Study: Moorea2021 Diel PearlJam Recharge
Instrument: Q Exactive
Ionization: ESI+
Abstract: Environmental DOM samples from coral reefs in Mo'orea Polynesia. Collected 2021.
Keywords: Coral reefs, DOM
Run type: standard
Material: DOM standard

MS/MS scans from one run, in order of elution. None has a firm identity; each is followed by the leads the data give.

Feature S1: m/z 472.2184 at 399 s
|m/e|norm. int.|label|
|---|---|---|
|95.0493|477|C6H7O+|
|109.0649|435|C7H9O+|
|117.0912|513|C6H13O2+|
|119.0857|439|C9H11+|
|121.0650|426|C8H9O+|
|147.0807|449|C10H11O+|
|167.0709|442|C9H11O3+|
|215.1074|442|C14H15O2+|
|243.1020|420|C15H15O3+|
|257.1176|520|C16H17O3+|
|271.0969|378||
|271.1332|468||
|281.1174|373||
|285.1123|524||
|299.1282|688||
|303.1235|396||
|313.1074|390||
|313.1440|552|C19H21O4+|
|317.1027|562||
|317.1393|599||
|327.1231|591|C19H19O5+|
|331.1174|422||
|331.1551|456|C19H23O5+|
|341.1390|436|C20H21O5+|
|345.1339|669|C19H21O6+|
|359.1494|863|C20H23O6+|
|363.1446|558|C19H23O7+|
|373.1281|401|C20H21O7+|
|377.1601|804|C20H25O7+|
|387.1443|599|C21H23O7+|
|391.1761|611|C21H27O7+|
|405.1541|918|C21H25O8+|
|419.1672|730||
|423.1687|672||
|437.1835|1000||
|440.1531|392||
Likely formula C22H30O10 ([M+NH4]+, ion C22H34NO10+).

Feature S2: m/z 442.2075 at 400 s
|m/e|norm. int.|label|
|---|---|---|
|109.0649|151|C7H9O+|
|121.0649|145|C8H9O+|
|147.0806|138|C10H11O+|
|165.0912|186|C10H13O2+|
|227.1074|188|C15H15O2+|
|229.1228|142|C15H17O2+|
|231.1020|140|C14H15O3+|
|241.1229|179|C16H17O2+|
|245.1176|158|C15H17O3+|
|255.1019|178||
|255.1381|138||
|259.1331|137|C16H19O3+|
|269.1176|202||
|273.1125|174||
|283.1331|159|C18H19O3+|
|287.1279|266||
|297.1124|169|C18H17O4+|
|301.1439|234|C18H21O4+|
|305.1387|141|C17H21O5+|
|311.1279|159|C19H19O4+|
|315.1230|250|C18H19O5+|
|319.1547|144|C18H23O5+|
|329.1388|357|C19H21O5+|
|333.1336|192|C18H21O6+|
|347.1493|356|C19H23O6+|
|357.1332|216|C20H21O6+|
|361.1651|260|C20H25O6+|
|365.1601|207|C19H25O7+|
|375.1444|386|C20H23O7+|
|379.1756|207|C20H27O7+|
|389.1589|274|C21H25O7+|
|389.1981|149||
|393.1549|281|C20H25O8+|
|407.1703|474|C21H27O8+|
|410.2280|1000||
|425.1816|209|C21H29O9+|
Likely formula C21H28O9 ([M+NH4]+, ion C21H32NO9+).

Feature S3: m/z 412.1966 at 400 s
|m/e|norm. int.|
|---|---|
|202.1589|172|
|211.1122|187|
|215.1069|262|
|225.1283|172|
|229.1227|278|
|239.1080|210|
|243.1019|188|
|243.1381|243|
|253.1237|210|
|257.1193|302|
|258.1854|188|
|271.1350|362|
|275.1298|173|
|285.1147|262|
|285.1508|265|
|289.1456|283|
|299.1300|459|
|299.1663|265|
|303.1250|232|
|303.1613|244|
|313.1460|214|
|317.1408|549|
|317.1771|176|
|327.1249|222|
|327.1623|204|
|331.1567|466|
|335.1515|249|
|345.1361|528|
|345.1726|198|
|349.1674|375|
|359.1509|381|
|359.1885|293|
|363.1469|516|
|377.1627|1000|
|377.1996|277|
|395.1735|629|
Composition C20H30NO8+; not identified further. This ion alone may not settle the call.

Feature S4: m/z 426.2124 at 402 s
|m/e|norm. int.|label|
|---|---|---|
|171.1167|130|C13H15+|
|176.1071|357|C11H14NO+|
|215.1069|140|C14H15O2+|
|229.1225|163|C15H17O2+|
|243.1385|141|C16H19O2+|
|253.1227|151||
|257.1174|181||
|267.1383|131|C18H19O2+|
|271.0966|148||
|271.1328|182||
|285.1123|161||
|285.1486|240|C18H21O3+|
|295.1328|137|C19H19O3+|
|299.1279|188|C18H19O4+|
|303.1229|140||
|303.1593|141|C18H23O4+|
|313.1436|299|C19H21O4+|
|317.1387|185|C18H21O5+|
|327.1594|157|C20H23O4+|
|331.1174|188|C18H19O6+|
|331.1544|344|C19H23O5+|
|341.1387|208|C20H21O5+|
|345.1699|314|C20H25O5+|
|349.1652|143|C19H25O6+|
|359.1117|135||
|359.1494|314|C20H23O6+|
|363.1434|165|C19H23O7+|
|363.1810|186|C20H27O6+|
|373.1649|310|C21H25O6+|
|377.1220|148||
|377.1602|270|C20H25O7+|
|391.1367|189||
|391.1755|590|C21H27O7+|
|408.2315|1000||
|409.1467|160||
|409.1862|327|C21H29O8+|
Composition C21H32NO8+; not identified further.

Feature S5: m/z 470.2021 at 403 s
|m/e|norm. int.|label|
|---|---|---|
|109.0648|400|C7H9O+|
|119.0857|461|C9H11+|
|135.0805|418|C9H11O+|
|147.0805|494|C10H11O+|
|227.1078|433|C15H15O2+|
|241.1229|446|C16H17O2+|
|255.1020|437|C16H15O3+|
|269.1174|560||
|283.1329|513||
|297.1123|575||
|301.1437|462|C18H21O4+|
|311.1277|444|C19H19O4+|
|315.1227|646||
|315.1594|407|C19H23O4+|
|325.1072|394|C19H17O5+|
|325.1436|463|C20H21O4+|
|329.1386|637|C19H21O5+|
|339.1595|415|C21H23O4+|
|343.1174|503|C19H19O6+|
|343.1548|496|C20H23O5+|
|347.1493|396|C19H23O6+|
|357.1328|753|C20H21O6+|
|357.1702|698|C21H25O5+|
|361.1278|418|C19H21O7+|
|375.1435|964|C20H23O7+|
|385.1659|549||
|389.1589|649|C21H25O7+|
|393.1534|474||
|403.1382|884|C21H23O8+|
|403.1776|505||
|417.1520|478||
|417.1979|702||
|421.1437|652||
|435.1566|1000||
|435.2068|536||
|453.1703|526||
Likely formula C22H28O10 ([M+NH4]+, ion C22H32NO10+).

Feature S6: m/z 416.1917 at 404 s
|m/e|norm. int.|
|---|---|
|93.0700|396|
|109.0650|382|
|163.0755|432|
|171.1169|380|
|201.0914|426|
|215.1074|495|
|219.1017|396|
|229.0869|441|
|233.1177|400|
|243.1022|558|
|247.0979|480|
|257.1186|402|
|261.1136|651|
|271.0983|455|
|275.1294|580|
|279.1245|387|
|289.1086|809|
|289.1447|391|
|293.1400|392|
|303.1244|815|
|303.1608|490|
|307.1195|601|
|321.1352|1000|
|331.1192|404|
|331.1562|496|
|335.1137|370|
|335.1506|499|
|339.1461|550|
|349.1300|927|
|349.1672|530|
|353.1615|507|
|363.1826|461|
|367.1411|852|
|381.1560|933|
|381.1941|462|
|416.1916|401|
Likely formula C19H26O9 ([M+NH4]+, ion C19H30NO9+).

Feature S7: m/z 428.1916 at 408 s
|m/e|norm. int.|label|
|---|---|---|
|213.0925|305||
|227.1077|369|C15H15O2+|
|231.1020|332|C14H15O3+|
|245.1175|383|C15H17O3+|
|252.1598|572|C14H22NO3+|
|255.1016|366||
|259.0967|305||
|259.1330|309|C16H19O3+|
|273.1123|459||
|287.1278|481|C17H19O4+|
|287.1642|306|C18H23O3+|
|297.1485|312|C19H21O3+|
|301.1070|506|C17H17O5+|
|301.1436|441|C18H21O4+|
|305.1384|379|C17H21O5+|
|315.1227|542|C18H19O5+|
|315.1592|493|C19H23O4+|
|319.1174|427|C17H19O6+|
|319.1544|333|C18H23O5+|
|333.1333|753|C18H21O6+|
|333.1701|371|C19H25O5+|
|343.1545|431||
|347.1488|397|C19H23O6+|
|347.1858|396||
|351.1437|401|C18H23O7+|
|361.1277|695|C19H21O7+|
|361.1656|475||
|365.1598|552|C19H25O7+|
|375.1426|331||
|375.1805|586||
|379.1383|634|C19H23O8+|
|379.1770|306||
|392.2801|1000||
|393.1537|861|C20H25O8+|
|393.1920|666||
|411.1616|493||
Composition C20H30NO9+; not identified further.

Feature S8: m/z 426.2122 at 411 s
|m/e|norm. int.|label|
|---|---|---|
|147.1047|48||
|148.1122|111||
|176.1073|1000|C11H14NO+|
|229.1223|27||
|243.1022|25||
|243.1386|33||
|253.1234|26||
|257.1176|30||
|267.1365|26||
|271.1311|34||
|285.1105|26||
|285.1467|45||
|288.1959|28||
|299.1256|32||
|299.1618|24||
|303.1570|27||
|313.1408|57||
|317.1359|30||
|327.1563|30||
|331.1152|33||
|331.1511|67||
|341.1355|34||
|345.1303|28||
|345.1667|53||
|349.1623|27||
|359.1455|65||
|363.1396|31||
|363.1774|33||
|373.1603|58||
|377.1180|34||
|377.1563|49||
|391.1328|47||
|391.1711|104||
|408.2243|40||
|409.1418|39||
|409.1815|46||
Composition C21H32NO8+; not identified further. A better scan would help confirm this.
